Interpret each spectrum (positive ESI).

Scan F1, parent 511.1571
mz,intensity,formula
149.0233,973,C8H5O3+
161.0594,34,
189.0546,48,C11H9O3+
207.0651,755,C11H11O4+
247.0576,62,C11H12NaO5+
265.1067,447,C14H17O5+
287.0889,60,C14H16NaO5+
305.0989,85,
453.1140,61,
511.1573,999,C25H28NaO10+ (precursor)
Annotation?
[M+Na]+ of C25H28O10; a weak lead is CC(O)COC(=O)c1ccc(C(=O)OCC(C)OC(=O)c2ccc(C(=O)OCC(C)O)cc2)cc1 or something close to it. Estimated probability 0.50. It comes off at 500 s.
Possible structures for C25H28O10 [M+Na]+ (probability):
  CC(O)COC(=O)c1ccc(C(=O)OCC(C)OC(=O)c2ccc(C(=O)OCC(C)O)cc2)cc1: 25%
  CC(O)COC(=O)c1ccccc1C(=O)OCC(C)OC(=O)c1ccccc1C(=O)OCC(C)O (in silico): 6%
  none of these: 69%

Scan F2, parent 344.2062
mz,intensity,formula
95.0860,267,C7H11+
99.0808,243,C6H11O+
107.0495,217,C7H7O+
109.1014,225,C8H13+
151.0388,199,C8H7O3+
165.0909,979,C10H13O2+
179.1066,451,C11H15O2+
207.1014,999,
211.0965,299,C11H15O4+
225.1118,724,C12H17O4+
251.2001,223,
253.1067,346,
309.1504,229,
309.1696,320,C17H25O5+
Annotation?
C17H30NO6+; most likely C17H26O6 as [M+NH4]+. No structure assigned. Estimated probability 0.94. It comes off at 464 s.

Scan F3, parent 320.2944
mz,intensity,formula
81.0704,26,C6H9+
91.0547,386,C7H7+
101.0600,50,
111.0444,84,
121.1014,27,C9H13+
129.0547,64,
139.1117,87,C9H15O+
147.0651,42,
157.1221,64,
228.2321,224,C14H30NO+
257.1541,20,
267.1582,31,
303.1542,44,
320.2944,999,C21H38NO+ (precursor)
Annotation?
The ion is C21H38NO+. Class: Benzene and substituted derivatives. A better scan would help confirm this. Estimated probability 0.97. It comes off at 467 s.
Possible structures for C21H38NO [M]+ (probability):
  benzyl-(2-hydroxydodecyl)-dimethylazanium, CCCCCCCCCCC(O)C[N+](C)(C)Cc1ccccc1: 16%
  benzyl-(12-hydroxydodecyl)-dimethylazanium, C[N+](C)(CCCCCCCCCCCCO)Cc1ccccc1: 10%
  benzyl-(11-hydroxydodecyl)-dimethylazanium, CC(O)CCCCCCCCCC[N+](C)(C)Cc1ccccc1: 4%
  none of these: 70%

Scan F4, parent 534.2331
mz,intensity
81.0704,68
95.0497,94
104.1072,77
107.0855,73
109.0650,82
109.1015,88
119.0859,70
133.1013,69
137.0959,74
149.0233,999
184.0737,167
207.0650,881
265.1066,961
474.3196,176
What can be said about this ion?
Low-mass fragments fit 149.0233 C8H5O3+, 137.0959 C9H13O+, 133.1013 C10H13+, 119.0859 C9H11+, 109.1015 C8H13+, 109.0650 C7H9O+, 107.0855 C8H11+, 104.1072 C5H14NO+, 95.0497 C6H7O+, 81.0704 C6H9+. It comes off at 494 s.

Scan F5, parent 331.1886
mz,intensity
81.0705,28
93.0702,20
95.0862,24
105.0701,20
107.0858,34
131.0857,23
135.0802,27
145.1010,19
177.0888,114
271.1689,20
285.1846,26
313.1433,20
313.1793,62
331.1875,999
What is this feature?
Neutral losses: H2O to 313.1793, CH2O2 to 285.1846, C2H4O2 to 271.1689. Low-mass fragments fit 145.1010 C11H13+, 135.0802 C9H11O+, 131.0857 C10H11+, 107.0858 C8H11+, 105.0701 C8H9+, 95.0862 C7H11+, 93.0702 C7H9+, 81.0705 C6H9+. It comes off at 465 s.

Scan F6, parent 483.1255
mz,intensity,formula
85.0285,13,
129.0523,182,C4H10NaO3+
149.0233,358,C8H5O3+
161.0592,16,
189.0549,17,
193.0495,392,C10H9O4+
207.0652,65,C11H11O4+
237.0755,164,C12H13O5+
251.0911,144,C13H15O5+
277.0681,289,C12H14NaO6+
295.1187,20,
335.1097,542,
425.0823,30,
483.1259,999,C23H24NaO10+ (precursor)
Annotation?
C23H24NaO10+; most likely C23H24O10 as [M+Na]+. No structure assigned. Estimated probability 1.00. It comes off at 444 s.

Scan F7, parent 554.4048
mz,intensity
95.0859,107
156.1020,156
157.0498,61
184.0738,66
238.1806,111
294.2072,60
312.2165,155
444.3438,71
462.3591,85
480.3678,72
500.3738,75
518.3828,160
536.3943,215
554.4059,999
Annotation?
Neutral losses: 3 H2O to 500.3738. Low-mass fragments fit 157.0498 C7H9O4+, 156.1020 C8H14NO2+, 95.0859 C7H11+. It comes off at 504 s.

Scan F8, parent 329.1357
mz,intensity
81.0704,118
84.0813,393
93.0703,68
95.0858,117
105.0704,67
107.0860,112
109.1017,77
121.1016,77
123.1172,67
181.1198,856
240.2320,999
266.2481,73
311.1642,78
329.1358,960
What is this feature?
Low-mass fragments fit 123.1172 C9H15+, 121.1016 C9H13+, 109.1017 C8H13+, 107.0860 C8H11+, 105.0704 C8H9+, 95.0858 C7H11+, 93.0703 C7H9+, 84.0813 C5H10N+, 81.0704 C6H9+. It comes off at 505 s.

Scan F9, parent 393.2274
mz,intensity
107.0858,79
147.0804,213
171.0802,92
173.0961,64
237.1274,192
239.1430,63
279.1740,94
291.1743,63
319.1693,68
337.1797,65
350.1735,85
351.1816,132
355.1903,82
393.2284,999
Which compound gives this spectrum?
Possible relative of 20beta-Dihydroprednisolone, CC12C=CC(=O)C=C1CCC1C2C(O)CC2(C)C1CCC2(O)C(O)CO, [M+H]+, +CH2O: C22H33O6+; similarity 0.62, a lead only. Formula candidates: C22H33O6+ (score 0.42, explains 82%). Neutral losses: C3H6 to 351.1816. Low-mass fragments fit 147.0804 C10H11O+, 107.0858 C8H11+. It comes off at 430 s.

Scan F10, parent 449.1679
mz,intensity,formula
81.0705,10,C6H9+
95.0494,10,C6H7O+
95.0859,10,C7H11+
105.0701,13,C8H9+
107.0857,9,C8H11+
123.0804,10,C8H11O+
149.0235,132,C8H5O3+
150.0268,64,
207.0652,104,C11H11O4+
208.0687,100,
265.1065,13,
266.1104,25,C21H14+•
385.1345,15,
449.1672,999,C23H26N2NaO6+ (precursor)
What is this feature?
C23H26N2NaO6+; most likely C23H26N2O6 as [M+Na]+. No structure assigned. This ion alone may not settle the call. Estimated probability 0.78. It comes off at 479 s.

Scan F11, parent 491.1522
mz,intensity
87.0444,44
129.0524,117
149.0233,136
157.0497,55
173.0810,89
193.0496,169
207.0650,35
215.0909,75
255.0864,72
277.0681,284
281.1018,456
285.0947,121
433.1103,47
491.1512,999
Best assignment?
Formula candidates: C22H28NaO11+ (score 0.49, explains 92%). Low-mass fragments fit 173.0810 C8H13O4+, 157.0497 C7H9O4+, 149.0233 C8H5O3+, 87.0444 C4H7O2+. It comes off at 432 s.

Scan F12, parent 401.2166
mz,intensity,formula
81.0704,249,C6H9+
83.0861,999,C6H11+
93.0705,225,C7H9+
95.0860,216,C7H11+
97.1016,778,C7H13+
107.0859,326,C8H11+
111.0808,530,C7H11O+
125.0963,940,C8H13O+
157.0859,323,C8H13O3+
171.1016,264,C9H15O3+
175.0965,621,C8H15O4+
189.1122,513,C9H17O4+
213.1116,531,
227.1272,594,
Annotation?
Ion formula probably C20H33O8+. This spectrum alone may not be enough to confirm it. Estimated probability 0.60. It comes off at 446 s.

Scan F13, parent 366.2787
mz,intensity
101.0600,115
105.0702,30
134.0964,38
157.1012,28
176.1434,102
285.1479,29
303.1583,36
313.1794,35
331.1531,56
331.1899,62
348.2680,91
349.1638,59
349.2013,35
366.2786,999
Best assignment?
Neutral losses: H2O to 348.2680. Low-mass fragments fit 157.1012 C12H13+, 134.0964 C9H12N+, 105.0702 C8H9+, 101.0600 C5H9O2+. It comes off at 455 s.

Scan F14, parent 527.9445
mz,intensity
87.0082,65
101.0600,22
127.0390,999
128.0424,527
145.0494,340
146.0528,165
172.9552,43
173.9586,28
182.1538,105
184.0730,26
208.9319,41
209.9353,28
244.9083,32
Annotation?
Low-mass fragments fit 127.0390 C6H7O3+, 87.0082 C3H3O3+. It comes off at 450 s.

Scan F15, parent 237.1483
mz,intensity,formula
83.0497,233,C5H7O+
83.0861,231,C6H11+
95.0860,256,C7H11+
107.0859,347,C8H11+
109.0652,235,C7H9O+
121.1013,307,C9H13+
149.1322,257,C11H17+
159.1168,373,C12H15+
177.1273,359,C12H17O+
179.1064,507,C11H15O2+
191.1430,285,C13H19O+
195.1379,472,C12H19O2+
219.1376,492,C14H19O2+
237.1477,999,C14H21O3+ (precursor)
Annotation?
C14H21O3+; most likely C14H20O3 as [M+H]+. No structure assigned. Estimated probability 0.77. It comes off at 492 s.

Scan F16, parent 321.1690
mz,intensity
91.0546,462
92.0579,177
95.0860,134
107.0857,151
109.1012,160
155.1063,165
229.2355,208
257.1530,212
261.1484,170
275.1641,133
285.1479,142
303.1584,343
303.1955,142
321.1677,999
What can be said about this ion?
Neutral losses: H2O to 303.1584, 2 H2O to 285.1479, C2H4O2 to 261.1484, CH2O2 + H2O to 257.1530. Low-mass fragments fit 109.1012 C8H13+, 107.0857 C8H11+, 95.0860 C7H11+, 91.0546 C7H7+. It comes off at 455 s.

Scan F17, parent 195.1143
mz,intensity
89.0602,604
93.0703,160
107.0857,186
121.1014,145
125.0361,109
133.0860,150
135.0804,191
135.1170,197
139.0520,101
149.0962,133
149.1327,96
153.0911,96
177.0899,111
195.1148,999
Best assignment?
Ion formula probably C8H20O3P+. This spectrum alone may not be enough to confirm it. It comes off at 501 s.

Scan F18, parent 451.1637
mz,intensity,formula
83.0497,240,C5H7O+
117.0102,196,
147.0203,84,C5H8O3P+
165.0309,302,C5H10O4P+
175.0154,441,C6H8O4P+
231.0777,95,C10H16O4P+
275.0673,151,
321.0281,85,
331.1301,999,
377.0905,295,
387.1931,273,
395.1024,459,C15H25O8P2+
433.1539,292,C19H31O7P2+
451.1660,481,C19H33O8P2+ (precursor)
Best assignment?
Ion formula probably C19H33O8P2+. Estimated probability 0.61. It comes off at 496 s.

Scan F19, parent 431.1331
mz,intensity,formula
89.0602,33,
107.0858,23,
145.1013,24,
149.0233,999,C8H5O3+
161.0596,32,
163.1118,79,C11H15O+
207.0651,772,C11H11O4+
265.1063,112,
Which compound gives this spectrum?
C22H23O9+; most likely C22H22O9 as [M+H]+. No structure assigned. Estimated probability 0.82. It comes off at 462 s.

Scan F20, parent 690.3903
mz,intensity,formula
75.0446,52,C3H7O2+
85.0289,999,C4H5O2+
91.0395,69,C3H7O3+
97.0288,282,C5H5O2+
101.0601,78,C5H9O2+
109.0285,90,C6H5O2+
115.0756,93,C6H11O2+
117.0911,48,C6H13O2+
127.0390,413,C6H7O3+
133.0860,90,C6H13O3+
145.0495,689,C6H9O4+
163.0600,127,C6H11O5+
173.1168,48,C9H17O3+
191.1273,43,C9H19O4+
Best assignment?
[M+NH4]+ of C30H56O16; a weak lead is CCCCCCCCCCCCOC1OC(CO)C(OC2OC(CO)C(OC3OC(CO)C(O)C(O)C3O)C(O)C2O)C(O)C1O or something close to it. Estimated probability 0.52. It comes off at 497 s.
Possible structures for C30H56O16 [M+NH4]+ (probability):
  CCCCCCCCCCCCOC1OC(CO)C(OC2OC(CO)C(OC3OC(CO)C(O)C(O)C3O)C(O)C2O)C(O)C1O: 19%
  CCCCCCCCCCCCOC1OC(CO)C(O)C(OC2OC(CO)C(O)C(OC3OC(CO)C(O)C(O)C3O)C2O)C1O: 6%
  none of these: 75%

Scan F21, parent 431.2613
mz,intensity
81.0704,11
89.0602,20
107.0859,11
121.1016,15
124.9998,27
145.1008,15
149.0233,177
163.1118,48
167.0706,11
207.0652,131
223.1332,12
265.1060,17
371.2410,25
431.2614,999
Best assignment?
Formula candidates: C20H40NaO8+ (score 0.12, explains 91%). Neutral losses: C2H4O2 to 371.2410. Low-mass fragments fit 163.1118 C11H15O+, 149.0233 C8H5O3+, 121.1016 C9H13+, 107.0859 C8H11+, 89.0602 C4H9O2+, 81.0704 C6H9+. It comes off at 478 s.

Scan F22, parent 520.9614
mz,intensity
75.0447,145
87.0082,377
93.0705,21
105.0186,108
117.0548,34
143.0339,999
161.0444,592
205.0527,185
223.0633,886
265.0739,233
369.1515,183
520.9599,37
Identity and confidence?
Low-mass fragments fit 105.0186 C3H5O4+, 87.0082 C3H3O3+, 75.0447 C3H7O2+. It comes off at 454 s.

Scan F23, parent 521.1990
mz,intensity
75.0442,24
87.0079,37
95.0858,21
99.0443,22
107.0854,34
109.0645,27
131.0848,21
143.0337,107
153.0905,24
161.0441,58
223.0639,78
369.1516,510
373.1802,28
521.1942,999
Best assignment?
Low-mass fragments fit 109.0645 C7H9O+, 107.0854 C8H11+, 87.0079 C3H3O3+. It comes off at 446 s.

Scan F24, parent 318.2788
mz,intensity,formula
81.0704,21,C6H9+
91.0547,409,C7H7+
95.0860,23,C7H11+
109.1015,18,C8H13+
119.0858,13,
139.0752,16,
199.1689,43,
201.1635,17,C15H21+
219.1745,16,
226.2164,264,C14H28NO+
237.1483,16,
237.1847,33,
265.1801,19,
318.2789,999,C21H36NO+ (precursor)
What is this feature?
C21H36NO+; most likely C21H36NO as [M]+. No structure assigned. Estimated probability 0.89. It comes off at 474 s.
Possible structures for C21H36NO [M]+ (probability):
  CC(=O)CCCCCCCCCC[N+](C)(C)Cc1ccccc1 (in silico): 18%
  none of these: 82%

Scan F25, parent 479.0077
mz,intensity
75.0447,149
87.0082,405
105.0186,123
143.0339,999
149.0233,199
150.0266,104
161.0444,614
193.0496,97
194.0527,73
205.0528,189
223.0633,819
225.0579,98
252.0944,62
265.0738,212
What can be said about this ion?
Low-mass fragments fit 149.0233 C8H5O3+, 105.0186 C3H5O4+, 87.0082 C3H3O3+, 75.0447 C3H7O2+. It comes off at 441 s.

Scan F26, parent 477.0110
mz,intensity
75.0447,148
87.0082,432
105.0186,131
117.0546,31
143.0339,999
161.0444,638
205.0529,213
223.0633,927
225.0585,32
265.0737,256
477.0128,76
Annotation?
Low-mass fragments fit 105.0186 C3H5O4+, 87.0082 C3H3O3+, 75.0447 C3H7O2+. It comes off at 453 s.

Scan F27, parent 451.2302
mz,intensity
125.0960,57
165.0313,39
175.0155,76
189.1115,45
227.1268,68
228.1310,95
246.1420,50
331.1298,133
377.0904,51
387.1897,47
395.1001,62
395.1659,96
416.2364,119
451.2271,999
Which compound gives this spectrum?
Low-mass fragments fit 125.0960 C8H13O+. It comes off at 490 s.

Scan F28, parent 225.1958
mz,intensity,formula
81.0704,39,C6H9+
83.0861,71,C6H11+
95.0859,49,C7H11+
100.1125,404,C6H14N+
107.0857,39,C8H11+
109.0650,41,C7H9O+
109.1015,48,C8H13+
133.1012,35,C10H13+
143.1177,82,C7H15N2O+
180.1747,39,C12H22N+
197.1178,34,
207.1382,47,
207.1739,37,
225.1960,999,C13H25N2O+ (precursor)
Best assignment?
Tentatively Dicyclohexylurea, O=C(NC1CCCCC1)NC1CCCCC1 (C13H24N2O, [M+H]+). Estimated probability 0.69. It comes off at 504 s.
Possible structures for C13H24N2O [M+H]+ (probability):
  Dicyclohexylurea, O=C(NC1CCCCC1)NC1CCCCC1: 69%
  none of these: 31%

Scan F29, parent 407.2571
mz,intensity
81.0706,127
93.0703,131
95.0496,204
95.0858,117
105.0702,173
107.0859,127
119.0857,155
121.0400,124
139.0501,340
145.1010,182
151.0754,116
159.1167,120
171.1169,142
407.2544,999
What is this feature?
Formula candidates: C19H39N2O5S+ (score 0.11, explains 86%). Low-mass fragments fit 171.1169 C13H15+, 159.1167 C12H15+, 145.1010 C11H13+, 139.0501 C6H7N2O2+, 119.0857 C9H11+, 107.0859 C8H11+, 105.0702 C8H9+, 95.0858 C7H11+, 95.0496 C6H7O+, 93.0703 C7H9+. It comes off at 496 s.

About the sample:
Source given for the study: environmental samples
Mass spectrometer: Q Exactive
Preparation in this study: Seawater solid-phase extraction on PPL cartridges, analysed by untargeted LC-MS/MS on a Q Exactive.
Extract: PPL solid-phase extraction
Material: coastal sea water DOM
Dataset: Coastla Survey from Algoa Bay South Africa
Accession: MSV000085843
